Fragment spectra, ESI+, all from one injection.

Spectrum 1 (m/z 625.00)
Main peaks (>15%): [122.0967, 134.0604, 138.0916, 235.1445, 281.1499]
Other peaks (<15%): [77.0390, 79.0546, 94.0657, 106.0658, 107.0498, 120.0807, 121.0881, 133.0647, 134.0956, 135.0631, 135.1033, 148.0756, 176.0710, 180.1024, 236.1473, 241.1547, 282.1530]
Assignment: Reads as inorganic or metal-containing ion. This scan alone may not settle the call. Confidence 0.78. RT = 0.5 min

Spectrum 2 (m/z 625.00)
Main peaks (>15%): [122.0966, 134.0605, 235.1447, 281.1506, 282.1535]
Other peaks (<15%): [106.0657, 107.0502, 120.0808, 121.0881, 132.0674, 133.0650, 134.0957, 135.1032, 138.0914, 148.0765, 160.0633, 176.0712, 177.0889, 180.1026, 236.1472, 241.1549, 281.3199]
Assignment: Reads as inorganic or metal-containing ion. This scan alone may not settle the call. Confidence 0.78. RT = 0.5 min

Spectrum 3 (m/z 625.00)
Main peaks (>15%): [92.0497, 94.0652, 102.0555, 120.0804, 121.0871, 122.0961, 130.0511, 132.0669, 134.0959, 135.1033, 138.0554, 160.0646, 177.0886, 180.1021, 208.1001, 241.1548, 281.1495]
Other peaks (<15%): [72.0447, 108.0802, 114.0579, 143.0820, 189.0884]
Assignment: Reads as inorganic or metal-containing ion. This scan alone may not settle the call. Confidence 0.78. RT = 0.5 min

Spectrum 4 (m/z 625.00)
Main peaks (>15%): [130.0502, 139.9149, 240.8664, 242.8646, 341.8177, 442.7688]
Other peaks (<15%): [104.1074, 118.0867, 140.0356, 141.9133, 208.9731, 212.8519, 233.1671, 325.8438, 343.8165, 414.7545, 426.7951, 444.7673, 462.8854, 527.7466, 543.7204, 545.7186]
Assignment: Reads as inorganic or metal-containing ion. Confidence 0.80. RT = 0.4 min

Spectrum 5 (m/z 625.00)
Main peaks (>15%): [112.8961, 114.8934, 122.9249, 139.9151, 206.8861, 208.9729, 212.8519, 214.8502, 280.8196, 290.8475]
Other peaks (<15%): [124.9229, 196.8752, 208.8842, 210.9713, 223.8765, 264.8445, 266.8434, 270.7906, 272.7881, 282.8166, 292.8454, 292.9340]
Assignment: Reads as inorganic or metal-containing ion. Confidence 0.80. RT = 0.4 min

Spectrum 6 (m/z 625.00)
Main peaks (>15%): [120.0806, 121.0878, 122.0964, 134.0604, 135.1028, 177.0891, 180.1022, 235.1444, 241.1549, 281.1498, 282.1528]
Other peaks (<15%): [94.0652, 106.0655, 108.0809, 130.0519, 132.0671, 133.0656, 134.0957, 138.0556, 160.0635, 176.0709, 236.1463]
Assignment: Reads as inorganic or metal-containing ion. This scan alone may not settle the call. Confidence 0.78. RT = 0.5 min

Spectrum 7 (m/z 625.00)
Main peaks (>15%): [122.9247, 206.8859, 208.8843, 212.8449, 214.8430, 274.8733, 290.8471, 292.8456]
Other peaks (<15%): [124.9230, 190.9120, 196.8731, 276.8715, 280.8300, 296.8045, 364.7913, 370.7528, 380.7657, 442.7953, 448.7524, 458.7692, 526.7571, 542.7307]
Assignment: Reads as inorganic or metal-containing ion. Confidence 0.80. RT = 0.4 min

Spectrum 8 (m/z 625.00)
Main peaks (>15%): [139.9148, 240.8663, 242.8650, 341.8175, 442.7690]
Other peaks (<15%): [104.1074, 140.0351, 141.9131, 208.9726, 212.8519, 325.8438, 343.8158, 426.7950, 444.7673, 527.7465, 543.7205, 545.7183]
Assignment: Reads as inorganic or metal-containing ion. Confidence 0.80. RT = 0.4 min

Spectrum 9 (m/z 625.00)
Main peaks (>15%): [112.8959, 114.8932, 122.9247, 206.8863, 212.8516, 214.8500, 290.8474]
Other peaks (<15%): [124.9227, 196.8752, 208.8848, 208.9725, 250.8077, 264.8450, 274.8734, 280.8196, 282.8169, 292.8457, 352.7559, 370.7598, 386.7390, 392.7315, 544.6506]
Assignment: Reads as inorganic or metal-containing ion. Confidence 0.80. RT = 0.4 min

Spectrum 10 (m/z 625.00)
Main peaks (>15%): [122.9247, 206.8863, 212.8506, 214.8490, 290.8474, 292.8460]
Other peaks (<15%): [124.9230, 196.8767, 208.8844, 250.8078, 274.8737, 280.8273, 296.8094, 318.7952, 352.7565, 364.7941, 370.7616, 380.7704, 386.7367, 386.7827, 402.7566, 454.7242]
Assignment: Reads as inorganic or metal-containing ion. Confidence 0.80. RT = 0.4 min

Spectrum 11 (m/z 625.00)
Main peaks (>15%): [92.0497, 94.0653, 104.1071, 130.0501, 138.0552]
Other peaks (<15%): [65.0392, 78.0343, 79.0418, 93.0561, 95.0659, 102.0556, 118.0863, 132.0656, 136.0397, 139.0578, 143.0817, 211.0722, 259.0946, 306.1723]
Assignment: Reads as inorganic or metal-containing ion. This scan alone may not settle the call. Confidence 0.78. RT = 0.5 min

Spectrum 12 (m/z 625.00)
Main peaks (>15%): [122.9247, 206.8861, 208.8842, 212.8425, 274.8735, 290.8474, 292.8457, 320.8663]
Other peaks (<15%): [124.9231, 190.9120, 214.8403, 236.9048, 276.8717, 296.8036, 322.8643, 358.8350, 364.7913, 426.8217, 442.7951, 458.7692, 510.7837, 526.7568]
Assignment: Reads as inorganic or metal-containing ion. Confidence 0.80. RT = 0.4 min

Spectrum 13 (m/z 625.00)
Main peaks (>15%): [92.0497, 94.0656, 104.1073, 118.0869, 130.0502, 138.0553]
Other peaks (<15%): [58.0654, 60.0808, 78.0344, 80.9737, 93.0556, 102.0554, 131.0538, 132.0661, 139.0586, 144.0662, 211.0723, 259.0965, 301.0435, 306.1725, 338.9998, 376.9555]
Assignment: Reads as inorganic or metal-containing ion. This scan alone may not settle the call. Confidence 0.78. RT = 0.5 min

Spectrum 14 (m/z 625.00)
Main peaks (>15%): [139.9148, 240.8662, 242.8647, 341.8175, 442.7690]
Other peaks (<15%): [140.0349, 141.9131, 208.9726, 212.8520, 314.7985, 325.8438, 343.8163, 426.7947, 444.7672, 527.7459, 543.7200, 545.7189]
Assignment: Reads as inorganic or metal-containing ion. Confidence 0.80. RT = 0.4 min

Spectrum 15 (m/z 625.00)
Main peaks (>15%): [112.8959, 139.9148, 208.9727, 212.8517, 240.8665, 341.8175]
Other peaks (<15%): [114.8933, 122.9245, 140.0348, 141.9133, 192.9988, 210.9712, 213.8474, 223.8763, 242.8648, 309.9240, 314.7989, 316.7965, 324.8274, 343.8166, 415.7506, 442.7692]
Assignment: Reads as inorganic or metal-containing ion. Confidence 0.80. RT = 0.4 min

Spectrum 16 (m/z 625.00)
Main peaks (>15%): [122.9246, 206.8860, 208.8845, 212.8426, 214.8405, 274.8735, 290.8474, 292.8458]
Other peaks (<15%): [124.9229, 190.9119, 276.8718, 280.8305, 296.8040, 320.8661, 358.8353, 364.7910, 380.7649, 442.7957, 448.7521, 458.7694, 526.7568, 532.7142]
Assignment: Reads as inorganic or metal-containing ion. Confidence 0.80. RT = 0.4 min

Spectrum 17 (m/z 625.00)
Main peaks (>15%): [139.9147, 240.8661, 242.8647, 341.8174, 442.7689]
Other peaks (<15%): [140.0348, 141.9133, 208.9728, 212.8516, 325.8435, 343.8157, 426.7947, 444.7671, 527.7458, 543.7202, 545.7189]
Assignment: Reads as inorganic or metal-containing ion. Confidence 0.80. RT = 0.4 min

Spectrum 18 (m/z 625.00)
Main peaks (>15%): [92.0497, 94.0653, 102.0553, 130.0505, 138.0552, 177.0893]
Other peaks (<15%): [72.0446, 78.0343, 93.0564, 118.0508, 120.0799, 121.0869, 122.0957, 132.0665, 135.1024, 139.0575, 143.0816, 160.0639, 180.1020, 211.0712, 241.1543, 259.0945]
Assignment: Reads as inorganic or metal-containing ion. This scan alone may not settle the call. Confidence 0.78. RT = 0.5 min

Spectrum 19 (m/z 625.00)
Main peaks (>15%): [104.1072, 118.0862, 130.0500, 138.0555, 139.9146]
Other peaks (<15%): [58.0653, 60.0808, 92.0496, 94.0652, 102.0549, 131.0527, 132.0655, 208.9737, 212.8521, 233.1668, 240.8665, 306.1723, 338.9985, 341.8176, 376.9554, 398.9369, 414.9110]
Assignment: Reads as inorganic or metal-containing ion. This scan alone may not settle the call. Confidence 0.78. RT = 0.4 min

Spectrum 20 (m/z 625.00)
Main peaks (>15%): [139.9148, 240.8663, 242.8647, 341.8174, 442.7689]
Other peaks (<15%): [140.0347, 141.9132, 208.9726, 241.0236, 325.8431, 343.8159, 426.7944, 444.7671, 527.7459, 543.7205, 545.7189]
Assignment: Reads as inorganic or metal-containing ion. Confidence 0.80. RT = 0.4 min

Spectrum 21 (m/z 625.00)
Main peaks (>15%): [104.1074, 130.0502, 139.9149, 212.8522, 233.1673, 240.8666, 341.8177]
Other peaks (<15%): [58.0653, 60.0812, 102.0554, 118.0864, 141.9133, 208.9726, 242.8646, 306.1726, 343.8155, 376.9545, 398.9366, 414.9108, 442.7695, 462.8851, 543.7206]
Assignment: Reads as inorganic or metal-containing ion. This scan alone may not settle the call. Confidence 0.78. RT = 0.4 min

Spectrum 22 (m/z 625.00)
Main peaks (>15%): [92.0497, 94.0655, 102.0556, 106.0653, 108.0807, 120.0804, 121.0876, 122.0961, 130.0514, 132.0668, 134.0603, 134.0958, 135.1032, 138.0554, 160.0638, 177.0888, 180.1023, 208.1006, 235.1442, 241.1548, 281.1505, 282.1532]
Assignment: Reads as inorganic or metal-containing ion. This scan alone may not settle the call. Confidence 0.78. RT = 0.5 min

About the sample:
Source given for the study: cover crops
Preparation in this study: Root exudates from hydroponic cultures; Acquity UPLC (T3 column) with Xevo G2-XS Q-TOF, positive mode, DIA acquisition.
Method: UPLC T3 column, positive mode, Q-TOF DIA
Setting: hydroponic
Material: root exudate
Title: CoverCrop RootExudates LCMS/MS DIA
Accession: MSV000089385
